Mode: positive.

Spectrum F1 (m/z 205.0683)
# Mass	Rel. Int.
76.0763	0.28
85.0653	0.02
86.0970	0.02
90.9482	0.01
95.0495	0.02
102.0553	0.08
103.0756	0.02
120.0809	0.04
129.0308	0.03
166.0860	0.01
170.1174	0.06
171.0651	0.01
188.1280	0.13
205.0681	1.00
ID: Low-mass fragments fit 103.0756 C5H11O2+, 102.0553 C4H8NO2+, 95.0495 C6H7O+. Retention time: 0.5 min.

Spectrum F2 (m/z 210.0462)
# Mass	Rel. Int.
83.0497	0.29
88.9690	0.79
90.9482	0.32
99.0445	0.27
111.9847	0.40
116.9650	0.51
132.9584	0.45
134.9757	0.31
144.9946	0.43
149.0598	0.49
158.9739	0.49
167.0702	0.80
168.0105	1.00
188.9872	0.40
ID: Unassigned. Retention time: 0.6 min.

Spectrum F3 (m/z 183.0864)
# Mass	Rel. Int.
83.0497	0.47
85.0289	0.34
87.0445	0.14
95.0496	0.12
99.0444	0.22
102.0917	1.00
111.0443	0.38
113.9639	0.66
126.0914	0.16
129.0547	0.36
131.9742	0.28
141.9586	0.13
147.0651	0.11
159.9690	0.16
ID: [M+H]+ of C6H14O6; a weak lead is Mannitol, OCC(O)C(O)C(O)C(O)CO or something close to it. Much of the strong signal is not assigned to this ion. Retention time: 0.6 min.

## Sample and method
Listed for the study as a whole: Homo sapiens, environmental samples
Mass spectrometer: Orbitrap (Q-Exactive)
Preparation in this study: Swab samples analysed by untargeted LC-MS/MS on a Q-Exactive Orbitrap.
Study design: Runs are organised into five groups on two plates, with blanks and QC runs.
Material: swab
